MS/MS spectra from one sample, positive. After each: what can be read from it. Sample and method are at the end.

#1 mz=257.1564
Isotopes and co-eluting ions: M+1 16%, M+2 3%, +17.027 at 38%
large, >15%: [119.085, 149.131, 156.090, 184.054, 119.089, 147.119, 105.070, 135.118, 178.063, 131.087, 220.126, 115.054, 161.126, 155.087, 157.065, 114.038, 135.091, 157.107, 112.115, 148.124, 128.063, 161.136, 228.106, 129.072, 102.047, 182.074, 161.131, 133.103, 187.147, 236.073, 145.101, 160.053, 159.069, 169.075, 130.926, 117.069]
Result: Small ions: 135.118 C10H15+, 105.070 C8H9+. No formula scored well. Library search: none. Retention 418 s. Energy setting: 15.

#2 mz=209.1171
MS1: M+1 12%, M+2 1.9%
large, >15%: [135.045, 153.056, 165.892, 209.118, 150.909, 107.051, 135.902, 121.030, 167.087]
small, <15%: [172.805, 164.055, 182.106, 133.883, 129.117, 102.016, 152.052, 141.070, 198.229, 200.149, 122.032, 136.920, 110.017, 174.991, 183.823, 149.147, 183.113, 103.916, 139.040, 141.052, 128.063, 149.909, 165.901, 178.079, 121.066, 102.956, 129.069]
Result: Ion formula probably C12H17O3+. Some main peaks are unassigned, so the spectrum may be mixed. Retention 423 s. Energy setting: 15.

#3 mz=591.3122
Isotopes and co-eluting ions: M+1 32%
large, >15%: [414.298, 345.180, 415.303]
small, <15%: [126.055, 381.316, 553.017, 381.301 [C23H41O4+], 470.228, 149.027, 189.089 [C10H14NaO2+], 470.261, 286.130, 397.301, 161.133 [C12H17+], 107.050 [C7H7O+], 216.060, 399.295, 416.302, 212.148, 344.176, 401.063, 399.316, 157.103 [C12H13+], 307.213 [C15H31O6+], 453.246, 144.066, 173.133 [C13H17+], 249.133 [C11H21O6+], 237.163, 260.159, 284.110, 416.169, 423.104, 398.171, 501.063, 185.024]
Result: [M+Na]+ of C30H48O10; a weak lead is CC(CCC(=O)O)C1CCC2C3C(O)CC4CC(OC5OC(C(=O)O)C(O)C(O)C5O)CCC4(C)C3CCC12C or something close to it. A better scan would help confirm this. Retention 418 s. Energy setting: 15.

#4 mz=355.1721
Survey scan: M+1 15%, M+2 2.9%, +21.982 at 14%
large, >15%: [137.133 [C10H17+], 119.085 [C9H11+], 121.103 [C9H13+], 133.102 [C10H13+], 161.133 [C12H17+], 107.085 [C8H11+], 131.085 [C10H11+], 147.119, 105.070 [C8H9+], 135.118 [C10H15+], 159.116 [C12H15+], 303.174, 247.173, 129.071 [C10H9+], 199.148 [C15H19+], 173.131, 187.147, 199.025, 355.171 [precursor], 185.131, 175.111 [C12H15O+], 239.182, 203.183, 109.102 [C8H13+], 171.118 [C13H15+], 144.104, 145.101 [C11H13+], 259.171, 213.165, 225.161, 215.179, 155.144 [C10H19O+], 243.213, 227.180, 156.149, 195.142]
Result: C16H28NaO7+; most likely C16H28O7 as [M+Na]+. No structure assigned. A better scan would help confirm this. Retention 412 s. Energy setting: 15.
Ranked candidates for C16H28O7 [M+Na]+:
  CC1CCC(C(C)C)C(OC2OC(C(=O)O)C(O)C(O)C2O)C1: 0.23
  not listed: 0.77

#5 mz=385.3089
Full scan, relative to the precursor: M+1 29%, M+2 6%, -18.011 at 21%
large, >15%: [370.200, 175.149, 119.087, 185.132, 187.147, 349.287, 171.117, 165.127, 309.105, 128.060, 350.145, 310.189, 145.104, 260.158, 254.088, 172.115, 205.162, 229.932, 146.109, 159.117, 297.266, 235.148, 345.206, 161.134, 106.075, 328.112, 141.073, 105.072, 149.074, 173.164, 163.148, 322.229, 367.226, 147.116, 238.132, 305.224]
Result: Ion formula C26H41O2+; adduct and structure open. A better scan would help confirm this. Some main peaks are unassigned, so the spectrum may be mixed. Retention 414 s. Energy setting: 15.

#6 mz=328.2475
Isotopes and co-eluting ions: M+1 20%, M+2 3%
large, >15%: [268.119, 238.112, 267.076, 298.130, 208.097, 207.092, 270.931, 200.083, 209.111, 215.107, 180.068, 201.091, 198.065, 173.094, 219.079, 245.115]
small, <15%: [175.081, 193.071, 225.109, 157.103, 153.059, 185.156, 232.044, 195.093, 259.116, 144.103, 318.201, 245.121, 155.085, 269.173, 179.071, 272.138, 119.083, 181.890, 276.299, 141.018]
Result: Ion formula probably C18H34NO4+. A better scan would help confirm this. Some main peaks are unassigned, so the spectrum may be mixed. Retention 420 s. Energy setting: 15.

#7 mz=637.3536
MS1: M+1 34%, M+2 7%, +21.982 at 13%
large, >15%: [461.323 [C26H46NaO5+], 462.327, 637.355 [precursor]]
small, <15%: [463.332, 147.992]
Result: Ion formula probably C32H54NaO11+. A better scan would help confirm this. Retention 413 s. Energy setting: 15.

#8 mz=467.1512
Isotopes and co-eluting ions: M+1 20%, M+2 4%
large, >15%: [291.120 [C14H20NaO5+], 467.150 [precursor]]
small, <15%: [292.122, 449.143 [C20H26NaO10+], 141.021, 108.083, 383.145, 273.114 [C16H17O4+], 324.217, 413.292, 107.903, 107.083, 198.090, 411.059, 180.103, 429.271, 119.011, 313.183, 357.126, 227.144, 425.812, 149.099, 295.224, 105.056, 143.088, 296.035, 450.157, 211.147, 291.271, 341.218, 328.148, 427.246, 273.108, 372.341, 208.084, 245.190]
Result: Ion formula probably C20H28NaO11+. A better scan would help confirm this. Retention 424 s. Energy setting: 15.

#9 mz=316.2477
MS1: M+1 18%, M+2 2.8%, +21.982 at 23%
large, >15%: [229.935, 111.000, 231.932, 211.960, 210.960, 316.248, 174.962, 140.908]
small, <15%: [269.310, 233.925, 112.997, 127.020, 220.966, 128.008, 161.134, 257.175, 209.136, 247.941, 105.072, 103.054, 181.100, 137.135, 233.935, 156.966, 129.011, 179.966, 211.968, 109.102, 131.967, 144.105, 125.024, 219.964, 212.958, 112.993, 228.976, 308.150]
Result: Ion formula probably C17H34NO4+. Some main peaks are unassigned, so the spectrum may be mixed. Retention 415 s. Energy setting: 15.

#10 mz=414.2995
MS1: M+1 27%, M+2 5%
large, >15%: [159.119, 105.070 [C8H9+], 239.162, 414.299 [precursor], 133.101 [C10H13+], 145.101 [C11H13+], 161.132 [C12H17+], 321.258 [C24H33+], 185.132 [C14H17+], 339.268 [C24H35O+], 215.181 [C16H23+], 187.148 [C14H19+], 211.150 [C16H19+], 147.117 [C11H15+], 107.086 [C8H11+], 149.131, 290.060, 157.101 [C12H13+], 128.086, 199.147 [C15H19+], 225.164 [C17H21+], 131.087, 201.163 [C15H21+], 227.180 [C17H23+], 117.071 [C9H9+], 119.087 [C9H11+], 135.117 [C10H15+], 241.202, 158.081 [C7H12NO3+], 129.070 [C10H9+], 177.127 [C12H17O+], 169.101 [C13H13+], 109.102 [C8H13+], 176.151, 121.101 [C9H13+], 230.198]
Result: Ion formula C26H40NO3+; adduct and structure open. A better scan would help confirm this. Retention 420 s. Energy setting: 15.

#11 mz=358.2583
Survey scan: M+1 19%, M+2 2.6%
large, >15%: [358.258 [precursor], 137.133 [C10H17+], 155.143 [C10H19O+], 105.070 [C8H9+]]
small, <15%: [144.101 [C7H14NO2+], 133.102 [C10H13+], 161.133 [C12H17+], 247.239, 119.085 [C9H11+], 107.086 [C8H11+], 135.118 [C10H15+], 144.105, 147.116 [C11H15+], 299.187 [C16H27O5+], 109.100 [C8H13+], 173.131 [C13H17+], 141.071 [C11H9+], 156.150, 187.146, 121.103, 149.131 [C11H17+], 108.089, 262.188, 162.133, 148.123, 134.108, 161.128, 215.183, 117.069 [C9H9+], 175.152, 179.140, 131.086 [C10H11+], 157.102 [C12H13+], 197.152 [C12H21O2+], 229.162, 185.132 [C14H17+]]
Result: C19H36NO5+; most likely C19H35NO5 as [M+H]+. No structure assigned. A better scan would help confirm this. Retention 412 s. Energy setting: 15.

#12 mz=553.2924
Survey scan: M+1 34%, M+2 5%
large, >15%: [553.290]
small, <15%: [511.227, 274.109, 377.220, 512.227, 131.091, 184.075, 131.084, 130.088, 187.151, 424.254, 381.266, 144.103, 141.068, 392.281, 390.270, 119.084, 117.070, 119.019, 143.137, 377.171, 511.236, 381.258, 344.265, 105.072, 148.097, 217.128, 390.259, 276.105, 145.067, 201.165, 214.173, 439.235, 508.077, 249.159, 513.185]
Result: Small ions: 148.097 C6H14NO3+, 130.088 C6H12NO2+, 117.070 C9H9+. No formula scored well. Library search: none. Retention 424 s. Energy setting: 15.

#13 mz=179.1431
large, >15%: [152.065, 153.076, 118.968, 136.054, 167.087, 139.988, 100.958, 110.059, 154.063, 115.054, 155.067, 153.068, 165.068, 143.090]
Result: Ion formula probably C12H19O+. Another ion of the same compound would help confirm this. Some main peaks are unassigned, so the spectrum may be mixed. The spectrum may be mixed. Retention 422 s. Energy setting: 15.

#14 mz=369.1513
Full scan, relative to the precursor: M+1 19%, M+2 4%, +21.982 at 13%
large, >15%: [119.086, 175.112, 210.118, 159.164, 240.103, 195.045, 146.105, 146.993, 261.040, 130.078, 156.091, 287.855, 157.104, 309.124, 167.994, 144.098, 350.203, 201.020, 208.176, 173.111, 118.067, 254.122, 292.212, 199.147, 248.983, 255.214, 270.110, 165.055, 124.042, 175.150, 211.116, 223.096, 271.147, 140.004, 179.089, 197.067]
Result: Precursor loses C6H10O4 to 223.096. Small ions: 119.086 C9H11+. No formula scored well. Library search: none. Retention 425 s. Energy setting: 15.

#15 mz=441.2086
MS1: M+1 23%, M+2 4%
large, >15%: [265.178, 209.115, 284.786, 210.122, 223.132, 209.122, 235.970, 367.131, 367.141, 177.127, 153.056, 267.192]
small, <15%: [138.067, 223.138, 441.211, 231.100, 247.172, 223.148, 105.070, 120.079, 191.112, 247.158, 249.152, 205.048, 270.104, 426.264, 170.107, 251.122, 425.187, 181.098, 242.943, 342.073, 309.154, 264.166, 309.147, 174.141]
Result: Precursor loses C6H8O6 to 265.178. Small ions: 105.070 C8H9+. No formula scored well. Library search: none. Retention 425 s. Energy setting: 15.

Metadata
Instrument: Waters SYNAPT G2-S
